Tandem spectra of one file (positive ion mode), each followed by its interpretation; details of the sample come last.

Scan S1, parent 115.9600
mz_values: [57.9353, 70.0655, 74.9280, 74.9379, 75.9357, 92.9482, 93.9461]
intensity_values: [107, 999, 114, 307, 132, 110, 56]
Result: Reads as inorganic or metal-containing ion. tR 0.2 min.

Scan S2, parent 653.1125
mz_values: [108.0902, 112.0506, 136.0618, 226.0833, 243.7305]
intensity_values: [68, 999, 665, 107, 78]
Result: Tentatively Nc1ccn(C2OC(COP(=O)(O)OC3C(CO)OC(n4cnc5c(N)ncnc54)C3O)C(OP(=O)(O)O)C2O)c(=O)n1 or a related isomer (C19H26N8O14P2, [M+H]+). Class: Pyrimidine nucleotides. tR 0.4 min.
Peak formulas, by exact mass: m/z 112.0506 C4H6N3O+ | m/z 136.0618 C5H6N5+
Candidates for C19H26N8O14P2 [M+H]+, with the chance of each: Nc1ccn(C2OC(COP(=O)(O)OC3C(CO)OC(n4cnc5c(N)ncnc54)C3O)C(OP(=O)(O)O)C2O)c(=O)n1 (22%) | Nc1ccn(C2OC(COP(=O)(OC3C(O)C(CO)OC3n3cnc4c(N)ncnc43)OP(=O)(O)O)C(O)C2O)c(=O)n1 (10%) | Nc1ccn(C2OC(COP(=O)(OC3C(CO)OC(n4cnc5c(N)ncnc54)C3O)OP(=O)(O)O)C(O)C2O)c(=O)n1 (8%) | Nc1ccn(C2OC(COP(=O)(O)OC3C(O)C(COP(=O)(O)O)OC3n3cnc4c(N)ncnc43)C(O)C2O)c(=O)n1 (7%) | other (53%)

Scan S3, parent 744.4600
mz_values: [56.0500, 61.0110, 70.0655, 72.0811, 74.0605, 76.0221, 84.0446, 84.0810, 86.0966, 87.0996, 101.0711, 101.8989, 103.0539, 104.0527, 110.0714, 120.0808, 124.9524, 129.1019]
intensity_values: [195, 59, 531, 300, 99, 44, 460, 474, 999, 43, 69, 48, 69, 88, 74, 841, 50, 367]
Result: Formula: undetermined. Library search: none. tR 4.0 min.

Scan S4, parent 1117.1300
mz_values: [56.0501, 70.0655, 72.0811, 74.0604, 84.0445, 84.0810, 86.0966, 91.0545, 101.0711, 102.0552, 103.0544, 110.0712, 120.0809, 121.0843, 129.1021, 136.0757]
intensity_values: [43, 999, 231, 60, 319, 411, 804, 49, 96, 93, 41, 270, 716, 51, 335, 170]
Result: Formula: undetermined. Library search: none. tR 4.5 min.

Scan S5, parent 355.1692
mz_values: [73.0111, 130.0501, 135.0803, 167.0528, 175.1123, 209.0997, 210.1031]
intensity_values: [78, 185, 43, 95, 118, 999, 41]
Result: Ranked ion formulas (unconfirmed): C17H27N2O4S+ 0.70. Top candidate: [M+H]+ of C17H26N2O4S. Under C17H27N2O4S+: fragments: 209.0997 C12H17OS+, 175.1123 C12H15O+, 167.0528 C9H11OS+, 135.0803 C9H11O+, 130.0501 C5H8NO3+, 73.0111 C3H5S+. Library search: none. tR 4.7 min.

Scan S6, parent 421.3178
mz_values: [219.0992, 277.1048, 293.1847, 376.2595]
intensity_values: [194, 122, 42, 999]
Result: Mass differences fit C2H7N to 376.2595. Ranked ion formulas (unconfirmed): C23H41N4O3+ 0.15. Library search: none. tR 5.3 min.

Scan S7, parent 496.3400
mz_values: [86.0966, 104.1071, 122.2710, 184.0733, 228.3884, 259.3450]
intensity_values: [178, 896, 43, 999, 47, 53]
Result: Composition C24H51NO7P+; not identified further. Class: Glycerophospholipids. tR 6.6 min.
Peak formulas, by exact mass: m/z 86.0966 C5H12N+ | m/z 104.1071 C5H14NO+ | m/z 184.0733 C5H15NO4P+

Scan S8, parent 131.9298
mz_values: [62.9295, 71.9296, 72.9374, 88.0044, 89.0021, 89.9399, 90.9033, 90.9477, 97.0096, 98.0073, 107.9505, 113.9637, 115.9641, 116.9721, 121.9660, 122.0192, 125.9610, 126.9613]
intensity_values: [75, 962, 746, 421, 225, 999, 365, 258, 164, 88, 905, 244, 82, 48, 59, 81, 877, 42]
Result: Reads as inorganic or metal-containing ion. tR 12.0 min.

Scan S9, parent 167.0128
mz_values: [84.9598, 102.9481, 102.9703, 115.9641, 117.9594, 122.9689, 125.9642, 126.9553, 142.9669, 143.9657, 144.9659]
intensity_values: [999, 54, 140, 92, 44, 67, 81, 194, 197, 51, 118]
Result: Reads as inorganic or metal-containing ion. tR 12.0 min.

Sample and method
Source: Mus musculus
MS platform: Q Exactive
Extract: methanol-water (1:1)
Material: uterus
Method: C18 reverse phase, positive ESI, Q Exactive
Sex: female
Project: ABX 3D Mouse Plates 17-21
